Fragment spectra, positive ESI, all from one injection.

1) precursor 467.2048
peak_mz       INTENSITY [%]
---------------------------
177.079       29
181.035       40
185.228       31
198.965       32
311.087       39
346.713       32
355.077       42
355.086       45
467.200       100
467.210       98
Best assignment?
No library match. No confident formula. Elutes at 773 s. Collision energy 15.

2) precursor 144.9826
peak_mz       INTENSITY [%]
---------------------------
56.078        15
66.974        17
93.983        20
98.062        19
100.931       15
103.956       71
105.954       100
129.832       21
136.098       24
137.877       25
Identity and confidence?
Best ion formula, uncertain: C5H2N2NaS+. Much of the strong signal is not assigned to this ion. Elutes at 774 s. Collision energy 15.

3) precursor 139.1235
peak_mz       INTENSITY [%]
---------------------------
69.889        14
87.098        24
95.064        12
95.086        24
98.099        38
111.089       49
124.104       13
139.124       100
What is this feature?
Best ion formula, uncertain: C8H15N2+. This scan alone may not settle the call. Much of the strong signal is not assigned to this ion. Elutes at 775 s. Collision energy 15.

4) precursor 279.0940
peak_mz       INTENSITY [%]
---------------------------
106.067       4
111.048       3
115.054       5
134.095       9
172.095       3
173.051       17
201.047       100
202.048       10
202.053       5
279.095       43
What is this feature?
Tentatively Triphenylphosphine oxide, O=P(c1ccccc1)(c1ccccc1)c1ccccc1 (C18H15OP, [M+H]+). Class: Benzene and substituted derivatives. Estimated probability 0.61. Elutes at 776 s. Collision energy 15.
Fragment ions: 201.047 = C12H10OP+; 279.095 = precursor
Chance of each structure for C18H15OP [M+H]+: Triphenylphosphine oxide, O=P(c1ccccc1)(c1ccccc1)c1ccccc1 0.61; something else 0.39

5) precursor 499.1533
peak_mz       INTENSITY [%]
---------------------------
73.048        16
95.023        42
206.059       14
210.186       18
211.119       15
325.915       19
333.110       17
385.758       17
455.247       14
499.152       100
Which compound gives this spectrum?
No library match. No confident formula. Elutes at 777 s. Collision energy 15.

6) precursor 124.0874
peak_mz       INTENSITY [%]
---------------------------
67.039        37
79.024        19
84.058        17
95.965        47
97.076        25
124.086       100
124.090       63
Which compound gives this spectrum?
Best ion formula, uncertain: C6H10N3+. This scan alone may not settle the call. Elutes at 778 s. Collision energy 15.

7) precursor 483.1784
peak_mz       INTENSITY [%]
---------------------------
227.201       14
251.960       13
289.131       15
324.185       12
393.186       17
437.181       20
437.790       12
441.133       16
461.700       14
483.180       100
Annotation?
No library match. No confident formula. Neutral losses: C3H6 to 441.133. Elutes at 779 s. Collision energy 15.

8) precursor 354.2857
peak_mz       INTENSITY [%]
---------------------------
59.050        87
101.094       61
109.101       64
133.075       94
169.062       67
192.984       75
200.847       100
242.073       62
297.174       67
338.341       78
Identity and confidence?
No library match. No confident formula. Elutes at 781 s. Collision energy 15.

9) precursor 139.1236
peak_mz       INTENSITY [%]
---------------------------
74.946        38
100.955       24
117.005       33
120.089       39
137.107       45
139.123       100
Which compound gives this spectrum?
Best ion formula, uncertain: C8H15N2+. This scan alone may not settle the call. Elutes at 783 s. Collision energy 15.

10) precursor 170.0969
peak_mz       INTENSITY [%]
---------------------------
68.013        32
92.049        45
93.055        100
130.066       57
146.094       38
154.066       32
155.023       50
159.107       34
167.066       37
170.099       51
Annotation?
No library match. No confident formula. Elutes at 784 s. Collision energy 15.

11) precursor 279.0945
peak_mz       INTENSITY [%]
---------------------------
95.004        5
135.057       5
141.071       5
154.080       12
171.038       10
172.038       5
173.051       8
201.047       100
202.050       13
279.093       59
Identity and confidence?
Tentatively Triphenylphosphine oxide, O=P(c1ccccc1)(c1ccccc1)c1ccccc1 (C18H15OP, [M+H]+). This scan alone may not settle the call. Estimated probability 0.68. Elutes at 784 s. Collision energy 15.
Fragment ions: 201.047 = C12H10OP+; 279.093 = precursor
Chance of each structure for C18H15OP [M+H]+: Triphenylphosphine oxide, O=P(c1ccccc1)(c1ccccc1)c1ccccc1 0.68; something else 0.32

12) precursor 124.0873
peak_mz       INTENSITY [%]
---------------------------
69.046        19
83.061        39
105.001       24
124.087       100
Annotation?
Best ion formula, uncertain: C6H10N3+. Estimated probability 0.64. Elutes at 787 s. Collision energy 15.
Fragment ions: 69.046 = C3H5N2+; 83.061 = C4H7N2+; 124.087 = precursor

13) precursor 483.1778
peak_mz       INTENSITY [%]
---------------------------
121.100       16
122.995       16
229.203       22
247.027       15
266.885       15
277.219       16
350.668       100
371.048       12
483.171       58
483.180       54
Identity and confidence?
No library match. No confident formula. Elutes at 787 s. Collision energy 15.

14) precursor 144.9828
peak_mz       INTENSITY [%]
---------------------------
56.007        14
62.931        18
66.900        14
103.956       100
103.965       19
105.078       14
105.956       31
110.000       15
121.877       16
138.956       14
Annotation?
Best ion formula, uncertain: C5H2N2NaS+. Much of the strong signal is not assigned to this ion. Elutes at 791 s. Collision energy 15.

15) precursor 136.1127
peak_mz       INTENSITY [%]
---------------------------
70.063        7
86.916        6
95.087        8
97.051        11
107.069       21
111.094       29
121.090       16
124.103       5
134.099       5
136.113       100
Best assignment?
Best ion formula, uncertain: C9H14N+. The call may need more than this one scan. The spectrum may be mixed. Elutes at 793 s. Collision energy 15.

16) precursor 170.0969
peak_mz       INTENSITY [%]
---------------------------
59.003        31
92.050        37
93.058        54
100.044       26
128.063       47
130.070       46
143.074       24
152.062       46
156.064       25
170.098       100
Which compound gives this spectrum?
Best ion formula, uncertain: C12H12N+. Elutes at 793 s. Collision energy 15.

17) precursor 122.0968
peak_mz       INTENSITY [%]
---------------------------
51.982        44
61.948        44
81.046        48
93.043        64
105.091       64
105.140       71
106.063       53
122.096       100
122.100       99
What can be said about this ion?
The ion is C8H12N+. This scan alone may not settle the call. Much of the strong signal is not assigned to this ion. The spectrum may be mixed. Elutes at 805 s. Collision energy 15.

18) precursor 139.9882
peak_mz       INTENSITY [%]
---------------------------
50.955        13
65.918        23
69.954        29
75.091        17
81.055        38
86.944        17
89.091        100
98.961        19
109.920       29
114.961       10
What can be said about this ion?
Reads as inorganic or metal-containing ion. This scan alone may not settle the call. Estimated probability 0.72. Elutes at 816 s. Collision energy 15.

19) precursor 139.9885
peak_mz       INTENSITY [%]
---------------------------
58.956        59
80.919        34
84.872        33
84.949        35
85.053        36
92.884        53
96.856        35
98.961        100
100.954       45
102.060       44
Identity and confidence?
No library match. No confident formula. Elutes at 824 s. Collision energy 15.

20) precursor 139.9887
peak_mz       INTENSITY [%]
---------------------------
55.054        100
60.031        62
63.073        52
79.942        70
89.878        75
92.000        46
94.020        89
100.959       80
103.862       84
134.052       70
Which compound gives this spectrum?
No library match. No confident formula. Elutes at 832 s. Collision energy 15.

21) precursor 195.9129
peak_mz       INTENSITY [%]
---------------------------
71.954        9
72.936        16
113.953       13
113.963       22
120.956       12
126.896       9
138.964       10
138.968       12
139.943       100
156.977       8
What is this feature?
Reads as inorganic or metal-containing ion. This scan alone may not settle the call. Estimated probability 0.78. Elutes at 842 s. Collision energy 15.

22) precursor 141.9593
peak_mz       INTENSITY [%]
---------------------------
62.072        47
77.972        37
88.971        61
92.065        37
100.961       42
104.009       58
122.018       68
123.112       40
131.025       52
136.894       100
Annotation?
Reads as inorganic or metal-containing ion. This scan alone may not settle the call. Estimated probability 0.77. Elutes at 849 s. Collision energy 15.

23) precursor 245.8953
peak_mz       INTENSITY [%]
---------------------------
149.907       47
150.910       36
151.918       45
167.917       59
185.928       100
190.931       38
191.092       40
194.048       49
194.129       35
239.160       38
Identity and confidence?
Reads as inorganic or metal-containing ion. This scan alone may not settle the call. Estimated probability 0.78. Elutes at 877 s. Collision energy 15.

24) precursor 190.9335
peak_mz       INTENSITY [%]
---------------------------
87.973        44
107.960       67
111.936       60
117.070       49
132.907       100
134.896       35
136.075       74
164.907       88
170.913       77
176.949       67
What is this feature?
Reads as inorganic or metal-containing ion. This scan alone may not settle the call. Estimated probability 0.77. Elutes at 891 s. Collision energy 15.

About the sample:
Instrument: Waters SYNAPT G2-S
